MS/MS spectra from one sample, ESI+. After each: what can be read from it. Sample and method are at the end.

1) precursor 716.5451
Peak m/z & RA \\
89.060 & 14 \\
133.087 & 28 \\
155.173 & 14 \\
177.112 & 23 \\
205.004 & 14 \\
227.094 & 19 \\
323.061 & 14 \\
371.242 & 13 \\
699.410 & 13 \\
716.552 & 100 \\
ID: Best ion formula, uncertain: C36H78NO12+. This scan alone may not settle the call. Elutes at 7.2 min.

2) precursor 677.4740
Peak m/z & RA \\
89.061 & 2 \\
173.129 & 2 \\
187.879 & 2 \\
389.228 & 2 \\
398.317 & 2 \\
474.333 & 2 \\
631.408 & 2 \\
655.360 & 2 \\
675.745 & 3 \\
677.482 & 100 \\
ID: Best ion formula, uncertain: C34H70NaO11+. Another ion of the same compound would help confirm this. Elutes at 7.2 min.

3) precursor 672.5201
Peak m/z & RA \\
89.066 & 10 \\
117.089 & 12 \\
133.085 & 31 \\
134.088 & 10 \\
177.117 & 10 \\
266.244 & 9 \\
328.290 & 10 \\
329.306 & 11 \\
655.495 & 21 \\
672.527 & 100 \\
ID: Best ion formula, uncertain: C34H74NO11+. This scan alone may not settle the call. Elutes at 7.2 min.

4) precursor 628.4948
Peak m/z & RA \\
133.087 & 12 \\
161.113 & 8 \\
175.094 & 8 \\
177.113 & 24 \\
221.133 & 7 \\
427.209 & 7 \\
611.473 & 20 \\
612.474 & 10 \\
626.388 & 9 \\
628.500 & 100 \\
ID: Best ion formula, uncertain: C32H70NO10+. This scan alone may not settle the call. Elutes at 7.3 min.

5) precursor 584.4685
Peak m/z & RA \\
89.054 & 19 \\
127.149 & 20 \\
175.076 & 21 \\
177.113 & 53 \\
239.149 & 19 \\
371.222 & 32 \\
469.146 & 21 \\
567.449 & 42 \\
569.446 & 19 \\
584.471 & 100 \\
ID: Best ion formula, uncertain: C30H66NO9+. This scan alone may not settle the call. Elutes at 7.3 min.

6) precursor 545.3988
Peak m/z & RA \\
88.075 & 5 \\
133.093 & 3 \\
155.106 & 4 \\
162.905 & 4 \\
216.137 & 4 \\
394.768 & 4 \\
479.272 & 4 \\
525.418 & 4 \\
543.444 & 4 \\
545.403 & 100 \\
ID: Best ion formula, uncertain: C28H58NaO8+. Another ion of the same compound would help confirm this. Elutes at 7.3 min.

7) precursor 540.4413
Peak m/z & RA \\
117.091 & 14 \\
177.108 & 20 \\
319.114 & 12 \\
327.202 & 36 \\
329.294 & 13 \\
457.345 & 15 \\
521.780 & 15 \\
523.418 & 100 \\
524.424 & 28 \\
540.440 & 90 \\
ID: Neutral losses: NH3 to 523.418. No confident formula. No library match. Elutes at 7.3 min.

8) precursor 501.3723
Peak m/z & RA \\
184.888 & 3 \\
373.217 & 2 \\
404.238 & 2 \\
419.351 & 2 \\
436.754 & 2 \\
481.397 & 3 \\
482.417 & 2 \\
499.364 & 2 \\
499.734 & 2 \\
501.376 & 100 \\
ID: Best ion formula, uncertain: C26H54NaO7+. Another ion of the same compound would help confirm this. Elutes at 7.4 min.

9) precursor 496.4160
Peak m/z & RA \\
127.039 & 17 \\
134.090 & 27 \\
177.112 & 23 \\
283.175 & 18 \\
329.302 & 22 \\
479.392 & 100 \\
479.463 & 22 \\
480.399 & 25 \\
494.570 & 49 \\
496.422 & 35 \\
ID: Best ion formula, uncertain: C26H58NO7+. This scan alone may not settle the call. Elutes at 7.4 min.

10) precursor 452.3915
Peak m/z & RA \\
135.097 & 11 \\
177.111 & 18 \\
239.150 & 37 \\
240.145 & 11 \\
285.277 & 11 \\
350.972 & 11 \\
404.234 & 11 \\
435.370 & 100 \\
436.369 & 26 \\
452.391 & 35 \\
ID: Ion C24H54NO6+, likely [M+NH4]+ of C24H50O6; structure open. Likely class: Organooxygen compounds. This scan alone may not settle the call. Estimated probability 0.93. Elutes at 7.4 min.
Possible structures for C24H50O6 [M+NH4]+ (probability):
  CCCCCCCCCCCCCCOCCOCCOCCOCCOCCO: 0.47
  none of these: 0.53
Assigned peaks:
  452.391 C24H54NO6+ (precursor)
  435.370 C24H51O6+
  240.145 C9H22NO6+
  239.150 C10H23O6+

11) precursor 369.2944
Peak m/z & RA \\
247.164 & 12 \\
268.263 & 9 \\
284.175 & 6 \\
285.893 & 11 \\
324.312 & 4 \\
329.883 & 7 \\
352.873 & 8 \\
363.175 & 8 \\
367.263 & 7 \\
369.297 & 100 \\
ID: Best ion formula, uncertain: C20H42NaO4+. Another ion of the same compound would help confirm this. Elutes at 7.4 min.

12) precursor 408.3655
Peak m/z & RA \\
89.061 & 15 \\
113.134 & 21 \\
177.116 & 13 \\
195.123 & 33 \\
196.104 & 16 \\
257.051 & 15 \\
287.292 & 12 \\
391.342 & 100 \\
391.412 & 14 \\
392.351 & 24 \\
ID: Best ion formula, uncertain: C22H50NO5+. Another ion of the same compound would help confirm this. Estimated probability 0.76. Elutes at 7.4 min.
Assigned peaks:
  391.342 C22H47O5+
  287.292 C18H39O2+
  195.123 C8H19O5+
  113.134 C8H17+

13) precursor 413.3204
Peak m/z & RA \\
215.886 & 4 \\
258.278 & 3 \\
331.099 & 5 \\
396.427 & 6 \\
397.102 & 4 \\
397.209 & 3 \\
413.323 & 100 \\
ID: Best ion formula, uncertain: C22H46NaO5+. Another ion of the same compound would help confirm this. Elutes at 7.4 min.

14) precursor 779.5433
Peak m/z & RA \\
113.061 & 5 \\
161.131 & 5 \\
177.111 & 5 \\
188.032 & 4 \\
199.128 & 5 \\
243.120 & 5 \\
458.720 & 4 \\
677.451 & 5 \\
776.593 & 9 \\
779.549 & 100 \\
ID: Best ion formula, uncertain: C39H80NaO13+. Another ion of the same compound would help confirm this. Elutes at 7.5 min.

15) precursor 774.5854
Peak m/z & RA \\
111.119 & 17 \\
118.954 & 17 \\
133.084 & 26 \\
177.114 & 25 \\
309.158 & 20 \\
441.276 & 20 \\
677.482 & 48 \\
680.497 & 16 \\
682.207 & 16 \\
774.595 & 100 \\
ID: Best ion formula, uncertain: C39H84NO13+. This scan alone may not settle the call. Elutes at 7.5 min.

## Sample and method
Species: Homo sapiens
Instrument: maXis
Run details: material: skin swab, lower back; clinical group: healthy; time: Week 3; method: reverse phase C18, positive ESI, Maxis Impact II
Data set: Lululemon clothes study
